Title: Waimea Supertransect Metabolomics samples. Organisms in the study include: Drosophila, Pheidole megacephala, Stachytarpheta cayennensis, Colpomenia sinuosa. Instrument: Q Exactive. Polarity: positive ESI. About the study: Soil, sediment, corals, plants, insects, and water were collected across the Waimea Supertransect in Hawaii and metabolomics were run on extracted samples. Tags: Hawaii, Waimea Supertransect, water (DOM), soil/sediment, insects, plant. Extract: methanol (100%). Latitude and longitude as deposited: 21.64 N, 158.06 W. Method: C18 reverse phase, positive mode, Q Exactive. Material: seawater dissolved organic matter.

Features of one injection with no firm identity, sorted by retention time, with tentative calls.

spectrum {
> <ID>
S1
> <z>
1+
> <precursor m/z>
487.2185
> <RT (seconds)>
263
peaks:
85.0291/1.00 [C4H5O2+]
171.0654/0.95 [C8H11O4+]
83.0498/0.66 [C5H7O+]
111.0446/0.49 [C6H7O2+]
119.0861/0.22 [C9H11+]
95.0860/0.22 [C7H11+]
133.1012/0.21 [C10H13+]
109.1019/0.20 [C8H13+]
149.0963/0.20 [C10H13O+]
469.2233/0.19
159.1172/0.19 [C12H15+]
161.0962/0.18 [C11H13O+]
129.0550/0.18 [C6H9O3+]
135.0808/0.17 [C9H11O+]
105.0706/0.17 [C8H9+]
109.0652/0.17 [C7H9O+]
175.1121/0.16 [C12H15O+]
145.1014/0.16 [C11H13+]
}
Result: Ion formula probably C23H35O11+. Estimated probability 0.79.

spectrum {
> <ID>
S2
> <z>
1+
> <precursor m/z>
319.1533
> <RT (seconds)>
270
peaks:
319.1541/1.00 [C18H23O5+ (precursor)]
301.1802/0.26
273.1491/0.25 [C17H21O3+ (loss of CH2O2)]
301.1439/0.22 [C18H21O4+ (loss of H2O)]
187.0754/0.21 [C12H11O2+ (loss of C6H12O3)]
233.0807/0.17 [C13H13O4+ (loss of C5H10O)]
259.1330/0.16 [C16H19O3+ (loss of C2H4O2)]
241.1227/0.15 [C16H17O2+ (loss of C2H6O3)]
273.1853/0.14
255.1386/0.14 [C17H19O2+ (loss of CH2O2 + H2O)]
255.1742/0.14
159.0805/0.14 [C11H11O+ (loss of C7H12O4)]
119.0861/0.13 [C9H11+]
213.1275/0.13 [C15H17O+ (loss of C3H6O4)]
145.1014/0.13 [C11H13+ (loss of C7H10O5)]
159.1168/0.12 [C12H15+ (loss of C6H8O5)]
157.1011/0.12 [C12H13+ (loss of C6H10O5)]
109.1019/0.11 [C8H13+]
}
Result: Ion formula C18H23O5+; adduct and structure open. Estimated probability 1.00.

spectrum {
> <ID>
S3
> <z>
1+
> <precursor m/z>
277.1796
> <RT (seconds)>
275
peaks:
277.1794/1.00 [C17H25O3+ (precursor)]
259.1331/0.59
217.1225/0.45 [C14H17O2+ (loss of C3H8O)]
231.1382/0.42 [C15H19O2+ (loss of C2H6O)]
217.0866/0.36
171.1172/0.33 [C13H15+ (loss of C4H10O3)]
157.1013/0.30 [C12H13+ (loss of C5H12O3)]
259.1695/0.29 [C17H23O2+ (loss of H2O)]
203.1067/0.29 [C13H15O2+ (loss of C4H10O)]
175.1121/0.28 [C12H15O+ (loss of C5H10O2)]
199.1125/0.27 [C14H15O+ (loss of C3H10O2)]
235.0606/0.26
145.1014/0.25 [C11H13+ (loss of C6H12O3)]
131.0858/0.24 [C10H11+ (loss of C7H14O3)]
191.1073/0.24 [C12H15O2+ (loss of C5H10O)]
175.0756/0.23 [C11H11O2+ (loss of C6H14O)]
189.1277/0.23 [C13H17O+ (loss of C4H8O2)]
189.0914/0.22 [C12H13O2+ (loss of C5H12O)]
}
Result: Ion formula C17H25O3+; adduct and structure open. Estimated probability 0.99.

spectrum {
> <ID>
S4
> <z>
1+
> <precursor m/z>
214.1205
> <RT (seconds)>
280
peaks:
214.1205/1.00 [C12H17NNaO+ (precursor)]
161.1332/0.13 [C12H17+ (loss of NNaO)]
121.1017/0.13 [C9H13+ (loss of C3H4NNaO)]
95.0861/0.11 [C7H11+ (loss of C5H6NNaO)]
105.0700/0.06 [C8H9+ (loss of C4H8NNaO)]
81.0706/0.05 [C6H9+ (loss of C6H8NNaO)]
119.0857/0.05 [C9H11+ (loss of C3H6NNaO)]
}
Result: Ion formula probably C12H17NNaO+. Estimated probability 0.55.

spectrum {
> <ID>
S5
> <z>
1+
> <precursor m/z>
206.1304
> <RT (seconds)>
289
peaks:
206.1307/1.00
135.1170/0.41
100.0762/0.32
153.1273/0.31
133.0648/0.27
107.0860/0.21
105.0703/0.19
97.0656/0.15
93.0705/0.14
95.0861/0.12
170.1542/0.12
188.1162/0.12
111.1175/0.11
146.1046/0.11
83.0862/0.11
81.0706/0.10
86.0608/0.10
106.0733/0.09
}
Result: Ion formula probably C10H21ClNO+.

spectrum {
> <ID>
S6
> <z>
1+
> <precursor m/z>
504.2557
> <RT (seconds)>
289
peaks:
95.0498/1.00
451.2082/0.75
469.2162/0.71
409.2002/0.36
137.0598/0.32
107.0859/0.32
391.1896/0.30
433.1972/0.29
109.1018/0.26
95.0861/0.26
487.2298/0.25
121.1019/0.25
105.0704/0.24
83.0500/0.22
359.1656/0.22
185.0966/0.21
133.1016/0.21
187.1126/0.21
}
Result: Neutral losses: NH3 to 487.2298. Fragments with one fitting formula: 133.1016 C10H13+, 121.1019 C9H13+, 109.1018 C8H13+, 107.0859 C8H11+, 105.0704 C8H9+, 95.0861 C7H11+, 95.0498 C6H7O+, 83.0500 C5H7O+. Ranked ion formulas (unconfirmed): C26H38N3O5S+, score 0.09.

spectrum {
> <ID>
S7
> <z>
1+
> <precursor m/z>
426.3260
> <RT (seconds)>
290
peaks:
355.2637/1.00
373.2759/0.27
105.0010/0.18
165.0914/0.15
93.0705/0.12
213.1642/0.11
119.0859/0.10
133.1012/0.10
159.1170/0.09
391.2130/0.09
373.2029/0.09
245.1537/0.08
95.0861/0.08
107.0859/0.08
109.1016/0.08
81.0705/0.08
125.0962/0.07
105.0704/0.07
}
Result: Fragments with one fitting formula: 159.1170 C12H15+, 133.1012 C10H13+, 119.0859 C9H11+, 109.1016 C8H13+, 107.0859 C8H11+, 105.0704 C8H9+, 95.0861 C7H11+, 93.0705 C7H9+, 81.0705 C6H9+.

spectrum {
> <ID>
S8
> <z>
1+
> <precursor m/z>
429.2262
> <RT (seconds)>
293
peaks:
429.2308/1.00 [C25H33O6+ (precursor)]
159.1171/0.29 [C12H15+]
145.1013/0.25 [C11H13+]
411.2128/0.25
107.0859/0.23 [C8H11+]
133.1016/0.21 [C10H13+]
109.1017/0.20 [C8H13+]
147.1172/0.20 [C11H15+]
95.0861/0.20 [C7H11+]
119.0860/0.19 [C9H11+]
135.0804/0.19 [C9H11O+]
161.0962/0.17 [C11H13O+]
149.0964/0.17 [C10H13O+]
121.1017/0.17 [C9H13+]
383.2233/0.16 [C24H31O4+ (loss of CH2O2)]
81.0706/0.15 [C6H9+]
175.1121/0.15 [C12H15O+]
137.0964/0.15 [C9H13O+]
}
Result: Ion formula probably C25H33O6+. Estimated probability 0.84.
